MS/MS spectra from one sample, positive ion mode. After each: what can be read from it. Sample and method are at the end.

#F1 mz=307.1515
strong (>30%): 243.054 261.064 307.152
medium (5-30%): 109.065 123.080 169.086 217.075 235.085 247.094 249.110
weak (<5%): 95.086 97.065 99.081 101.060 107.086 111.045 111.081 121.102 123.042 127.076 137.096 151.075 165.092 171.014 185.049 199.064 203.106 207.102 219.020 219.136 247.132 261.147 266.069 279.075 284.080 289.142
C15H24NaO5+; most likely C15H24O5 as [M+Na]+. No structure assigned. RT = 345 s

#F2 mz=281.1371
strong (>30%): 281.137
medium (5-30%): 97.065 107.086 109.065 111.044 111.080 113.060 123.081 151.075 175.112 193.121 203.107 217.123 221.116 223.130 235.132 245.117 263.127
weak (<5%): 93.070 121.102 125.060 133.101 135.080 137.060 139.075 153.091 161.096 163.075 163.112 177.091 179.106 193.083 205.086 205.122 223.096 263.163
Losses from the precursor: H2O to 263.127, 2 H2O to 245.117, CH2O2 to 235.132, C2H4O2 to 221.116. Low-mass fragments fit 125.060 C7H9O2+, 111.044 C6H7O2+, 109.065 C7H9O+, 107.086 C8H11+, 97.065 C6H9O+, 93.070 C7H9+. Formula: undetermined. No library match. RT = 347 s

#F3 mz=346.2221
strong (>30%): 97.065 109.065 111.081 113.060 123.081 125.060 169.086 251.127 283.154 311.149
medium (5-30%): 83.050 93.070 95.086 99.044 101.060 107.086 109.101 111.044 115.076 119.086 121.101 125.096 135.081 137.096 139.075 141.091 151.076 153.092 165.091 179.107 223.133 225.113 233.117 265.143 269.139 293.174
C17H32NO6+; most likely C17H28O6 as [M+NH4]+. No structure assigned. RT = 347 s.
Annotated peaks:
  283.154: C15H23O5+
  269.139: C14H21O5+
  265.143: C15H21O4+
  179.107: C11H15O2+
  169.086: C9H13O3+
  165.091: C10H13O2+
  153.092: C9H13O2+
  151.076: C9H11O2+
  141.091: C8H13O2+
  125.096: C8H13O+
  125.060: C7H9O2+
  119.086: C9H11+
  115.076: C6H11O2+
  113.060: C6H9O2+
  111.081: C7H11O+
  111.044: C6H7O2+
  109.101: C8H13+
  109.065: C7H9O+
  107.086: C8H11+
  101.060: C5H9O2+
  99.044: C5H7O2+
  97.065: C6H9O+
  95.086: C7H11+
  93.070: C7H9+
  83.050: C5H7O+

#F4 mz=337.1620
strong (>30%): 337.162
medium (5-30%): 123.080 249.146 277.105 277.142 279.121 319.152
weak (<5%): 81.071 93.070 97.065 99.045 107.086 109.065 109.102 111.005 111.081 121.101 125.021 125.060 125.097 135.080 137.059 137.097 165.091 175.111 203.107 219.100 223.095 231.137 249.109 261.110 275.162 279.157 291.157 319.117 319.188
C16H26NaO6+; most likely C16H26O6 as [M+Na]+. No structure assigned. RT = 350 s.
Annotated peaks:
  337.162: precursor
  319.152: C16H24NaO5+
  291.157: C15H24NaO4+
  279.157: C14H24NaO4+
  279.121: C13H20NaO5+
  277.142: C14H22NaO4+
  277.105: C13H18NaO5+
  275.162: C15H24NaO3+
  261.110: C13H18NaO4+
  249.146: C13H22NaO3+
  231.137: C13H20NaO2+
  223.095: C10H16NaO4+
  219.100: C11H16NaO3+
  203.107: C13H15O2+
  165.091: C10H13O2+
  125.097: C8H13O+
  125.060: C7H9O2+
  125.021: C4H6NaO3+
  111.081: C7H11O+
  111.005: C3H4NaO3+
  109.102: C8H13+
  109.065: C7H9O+
  107.086: C8H11+
  99.045: C5H7O2+
  97.065: C6H9O+
  93.070: C7H9+
  81.071: C6H9+

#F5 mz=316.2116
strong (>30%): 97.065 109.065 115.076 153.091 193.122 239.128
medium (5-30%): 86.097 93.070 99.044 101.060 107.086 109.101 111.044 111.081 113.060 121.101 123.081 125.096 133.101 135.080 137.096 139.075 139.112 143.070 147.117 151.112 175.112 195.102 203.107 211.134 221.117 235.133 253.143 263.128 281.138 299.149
Ion formula probably C16H30NO5+. RT = 350 s.
Annotated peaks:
  253.143: C14H21O4+
  239.128: C13H19O4+
  235.133: C14H19O3+
  221.117: C13H17O3+
  211.134: C12H19O3+
  203.107: C13H15O2+
  153.091: C9H13O2+
  151.112: C10H15O+
  147.117: C11H15+
  143.070: C7H11O3+
  139.112: C9H15O+
  139.075: C8H11O2+
  125.096: C8H13O+
  115.076: C6H11O2+
  113.060: C6H9O2+
  111.081: C7H11O+
  111.044: C6H7O2+
  109.101: C8H13+
  109.065: C7H9O+
  107.086: C8H11+
  101.060: C5H9O2+
  99.044: C5H7O2+
  97.065: C6H9O+
  93.070: C7H9+

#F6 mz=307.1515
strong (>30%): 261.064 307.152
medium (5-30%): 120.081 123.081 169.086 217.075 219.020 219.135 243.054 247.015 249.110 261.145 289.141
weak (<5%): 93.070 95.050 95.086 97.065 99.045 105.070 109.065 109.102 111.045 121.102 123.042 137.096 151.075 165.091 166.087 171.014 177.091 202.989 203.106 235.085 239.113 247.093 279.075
Losses from the precursor: H2O to 289.141. Low-mass fragments fit 120.081 C8H10N+, 111.045 C6H7O2+, 109.102 C8H13+, 109.065 C7H9O+, 105.070 C8H9+, 99.045 C5H7O2+, 97.065 C6H9O+, 95.086 C7H11+, 95.050 C6H7O+, 93.070 C7H9+. Often a marker: 120.081 (phenylalanine immonium); isomers are possible. Formula: undetermined. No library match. RT = 351 s

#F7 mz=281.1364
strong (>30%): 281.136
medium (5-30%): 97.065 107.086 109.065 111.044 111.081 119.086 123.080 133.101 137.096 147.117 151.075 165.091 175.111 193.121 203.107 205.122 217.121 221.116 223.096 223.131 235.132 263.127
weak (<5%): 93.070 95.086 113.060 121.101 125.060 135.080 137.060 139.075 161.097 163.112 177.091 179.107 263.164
Losses from the precursor: H2O to 263.127, CH2O2 to 235.132, C2H4O2 to 221.116, CH2O2 + H2O to 217.121. Low-mass fragments fit 147.117 C11H15+, 119.086 C9H11+, 111.081 C7H11O+, 111.044 C6H7O2+, 109.065 C7H9O+, 107.086 C8H11+, 97.065 C6H9O+, 95.086 C7H11+, 93.070 C7H9+. Formula: undetermined. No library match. RT = 353 s

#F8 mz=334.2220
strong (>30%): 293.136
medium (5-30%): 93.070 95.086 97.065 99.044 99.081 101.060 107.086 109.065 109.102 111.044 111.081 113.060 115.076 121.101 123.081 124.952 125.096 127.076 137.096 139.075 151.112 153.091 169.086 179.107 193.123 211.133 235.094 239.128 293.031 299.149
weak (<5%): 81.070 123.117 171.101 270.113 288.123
Ion formula probably C16H32NO6+. Much of the strong signal is not assigned to this ion. RT = 356 s

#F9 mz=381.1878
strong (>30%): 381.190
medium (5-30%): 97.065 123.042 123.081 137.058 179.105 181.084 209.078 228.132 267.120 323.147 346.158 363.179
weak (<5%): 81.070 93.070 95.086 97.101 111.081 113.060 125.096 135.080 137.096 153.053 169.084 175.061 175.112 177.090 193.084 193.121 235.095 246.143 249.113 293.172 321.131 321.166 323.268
C18H30NaO7+; most likely C18H30O7 as [M+Na]+. No structure assigned. RT = 356 s.
Annotated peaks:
  381.190: precursor
  363.179: C18H28NaO6+
  323.147: C15H24NaO6+
  321.131: C15H22NaO6+
  235.095: C11H16NaO4+
  209.078: C9H14NaO4+
  193.121: C10H18NaO2+
  193.084: C9H14NaO3+
  181.084: C8H14NaO3+
  179.105: C9H16NaO2+
  177.090: C9H14NaO2+
  175.112: C12H15O+
  175.061: C7H11O5+
  169.084: C7H14NaO3+
  153.053: C6H10NaO3+
  137.058: C6H10NaO2+
  125.096: C8H13O+
  123.042: C5H8NaO2+
  113.060: C6H9O2+
  111.081: C7H11O+
  97.101: C7H13+
  97.065: C6H9O+
  95.086: C7H11+
  93.070: C7H9+
  81.070: C6H9+

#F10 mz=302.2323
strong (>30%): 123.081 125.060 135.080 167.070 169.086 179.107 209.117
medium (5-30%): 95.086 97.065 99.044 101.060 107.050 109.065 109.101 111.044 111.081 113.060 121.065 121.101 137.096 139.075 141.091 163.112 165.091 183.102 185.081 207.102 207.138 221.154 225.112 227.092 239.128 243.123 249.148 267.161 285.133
Ion formula probably C16H32NO4+. RT = 356 s.
Annotated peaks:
  221.154: C14H21O2+
  207.138: C13H19O2+
  165.091: C10H13O2+
  163.112: C11H15O+
  141.091: C8H13O2+
  139.075: C8H11O2+
  125.060: C7H9O2+
  121.065: C8H9O+
  113.060: C6H9O2+
  111.081: C7H11O+
  111.044: C6H7O2+
  109.101: C8H13+
  109.065: C7H9O+
  107.050: C7H7O+
  101.060: C5H9O2+
  99.044: C5H7O2+
  97.065: C6H9O+
  95.086: C7H11+

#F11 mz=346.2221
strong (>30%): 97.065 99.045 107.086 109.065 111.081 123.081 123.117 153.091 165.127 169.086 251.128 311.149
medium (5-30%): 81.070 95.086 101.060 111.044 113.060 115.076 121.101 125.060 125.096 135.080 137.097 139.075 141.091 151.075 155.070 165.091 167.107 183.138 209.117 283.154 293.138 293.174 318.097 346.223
Ion formula probably C17H32NO6+. RT = 357 s.
Annotated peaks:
  346.223: precursor
  293.174: C17H25O4+
  283.154: C15H23O5+
  251.128: C14H19O4+
  183.138: C11H19O2+
  169.086: C9H13O3+
  167.107: C10H15O2+
  165.127: C11H17O+
  165.091: C10H13O2+
  155.070: C8H11O3+
  153.091: C9H13O2+
  151.075: C9H11O2+
  141.091: C8H13O2+
  139.075: C8H11O2+
  125.096: C8H13O+
  125.060: C7H9O2+
  123.117: C9H15+
  115.076: C6H11O2+
  113.060: C6H9O2+
  111.081: C7H11O+
  111.044: C6H7O2+
  109.065: C7H9O+
  107.086: C8H11+
  101.060: C5H9O2+
  99.045: C5H7O2+
  97.065: C6H9O+
  95.086: C7H11+
  81.070: C6H9+

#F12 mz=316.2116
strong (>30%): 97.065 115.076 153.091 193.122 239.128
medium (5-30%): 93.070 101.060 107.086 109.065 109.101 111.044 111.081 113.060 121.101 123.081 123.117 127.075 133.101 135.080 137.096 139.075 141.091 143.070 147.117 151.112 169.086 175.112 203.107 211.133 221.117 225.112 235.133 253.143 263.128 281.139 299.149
Ion formula probably C16H30NO5+. RT = 357 s.
Annotated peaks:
  253.143: C14H21O4+
  239.128: C13H19O4+
  235.133: C14H19O3+
  221.117: C13H17O3+
  211.133: C12H19O3+
  203.107: C13H15O2+
  169.086: C9H13O3+
  153.091: C9H13O2+
  151.112: C10H15O+
  147.117: C11H15+
  143.070: C7H11O3+
  141.091: C8H13O2+
  139.075: C8H11O2+
  127.075: C7H11O2+
  123.117: C9H15+
  115.076: C6H11O2+
  113.060: C6H9O2+
  111.081: C7H11O+
  111.044: C6H7O2+
  109.101: C8H13+
  109.065: C7H9O+
  107.086: C8H11+
  101.060: C5H9O2+
  97.065: C6H9O+
  93.070: C7H9+

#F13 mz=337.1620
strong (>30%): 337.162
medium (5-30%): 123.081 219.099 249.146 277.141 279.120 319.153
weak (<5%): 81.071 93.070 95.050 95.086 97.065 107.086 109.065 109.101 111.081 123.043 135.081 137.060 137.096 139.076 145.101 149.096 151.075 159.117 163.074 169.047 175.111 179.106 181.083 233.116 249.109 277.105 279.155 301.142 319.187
Ion formula probably C16H26NaO6+. RT = 362 s.
Annotated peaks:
  337.162: precursor
  319.153: C16H24NaO5+
  277.141: C14H22NaO4+
  277.105: C13H18NaO5+
  233.116: C12H18NaO3+
  219.099: C11H16NaO3+
  181.083: C8H14NaO3+
  169.047: C6H10NaO4+
  163.074: C8H12NaO2+
  159.117: C12H15+
  151.075: C9H11O2+
  149.096: C10H13O+
  145.101: C11H13+
  139.076: C8H11O2+
  137.060: C8H9O2+
  123.043: C5H8NaO2+
  111.081: C7H11O+
  109.101: C8H13+
  109.065: C7H9O+
  107.086: C8H11+
  97.065: C6H9O+
  95.086: C7H11+
  95.050: C6H7O+
  93.070: C7H9+
  81.071: C6H9+

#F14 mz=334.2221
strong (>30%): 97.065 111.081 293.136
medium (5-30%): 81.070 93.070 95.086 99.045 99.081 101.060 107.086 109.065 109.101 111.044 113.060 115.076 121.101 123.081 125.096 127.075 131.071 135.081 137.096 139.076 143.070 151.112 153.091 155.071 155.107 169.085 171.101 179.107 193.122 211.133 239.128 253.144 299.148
Ion formula probably C16H32NO6+. RT = 362 s.
Annotated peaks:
  253.144: C14H21O4+
  239.128: C13H19O4+
  179.107: C11H15O2+
  171.101: C9H15O3+
  155.107: C9H15O2+
  155.071: C8H11O3+
  153.091: C9H13O2+
  151.112: C10H15O+
  143.070: C7H11O3+
  139.076: C8H11O2+
  131.071: C6H11O3+
  127.075: C7H11O2+
  125.096: C8H13O+
  115.076: C6H11O2+
  113.060: C6H9O2+
  111.081: C7H11O+
  111.044: C6H7O2+
  109.101: C8H13+
  109.065: C7H9O+
  107.086: C8H11+
  101.060: C5H9O2+
  99.081: C6H11O+
  99.045: C5H7O2+
  97.065: C6H9O+
  95.086: C7H11+
  93.070: C7H9+
  81.070: C6H9+

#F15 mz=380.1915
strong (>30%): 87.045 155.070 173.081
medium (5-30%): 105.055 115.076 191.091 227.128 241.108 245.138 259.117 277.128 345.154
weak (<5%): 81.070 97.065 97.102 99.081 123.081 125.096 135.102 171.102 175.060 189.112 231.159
Tentatively CC(O)CC(=O)OC(C)CC(=O)OC(C)CC(=O)OC(C)CC(=O)O or a related isomer (C16H26O9, [M+NH4]+). Likely class: Carboxylic acids and derivatives. RT = 362 s.
Ranked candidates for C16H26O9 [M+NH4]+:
  CC(O)CC(=O)OC(C)CC(=O)OC(C)CC(=O)OC(C)CC(=O)O 33%
  none of these 67%
Annotated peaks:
  345.154: C16H25O8+
  277.128: C12H21O7+
  259.117: C12H19O6+
  245.138: C12H21O5+
  231.159: C12H23O4+
  227.128: C12H19O4+
  191.091: C8H15O5+
  189.112: C9H17O4+
  173.081: C8H13O4+
  155.070: C8H11O3+
  125.096: C8H13O+
  115.076: C6H11O2+
  105.055: C4H9O3+
  97.065: C6H9O+
  87.045: C4H7O2+

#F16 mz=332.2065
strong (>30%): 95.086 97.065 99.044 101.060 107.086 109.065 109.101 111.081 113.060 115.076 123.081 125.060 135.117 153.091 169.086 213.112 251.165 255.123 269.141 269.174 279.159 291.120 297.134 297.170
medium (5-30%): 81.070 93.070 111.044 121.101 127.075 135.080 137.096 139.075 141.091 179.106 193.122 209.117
C16H30NO6+; most likely C16H26O6 as [M+NH4]+. No structure assigned. RT = 364 s.
Annotated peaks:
  297.170: C16H25O5+
  279.159: C16H23O4+
  255.123: C13H19O5+
  251.165: C15H23O3+
  213.112: C11H17O4+
  179.106: C11H15O2+
  169.086: C9H13O3+
  153.091: C9H13O2+
  141.091: C8H13O2+
  139.075: C8H11O2+
  135.117: C10H15+
  127.075: C7H11O2+
  125.060: C7H9O2+
  115.076: C6H11O2+
  113.060: C6H9O2+
  111.081: C7H11O+
  111.044: C6H7O2+
  109.101: C8H13+
  109.065: C7H9O+
  107.086: C8H11+
  101.060: C5H9O2+
  99.044: C5H7O2+
  97.065: C6H9O+
  95.086: C7H11+
  93.070: C7H9+
  81.070: C6H9+

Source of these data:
Acquired on: Q Exactive
This injection: method: IODA acquisition, positive mode; run type: blank
Study: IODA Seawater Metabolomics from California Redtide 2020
Keywords: DOM, Redtide, California, IODA, DDA, LC-MS/MS
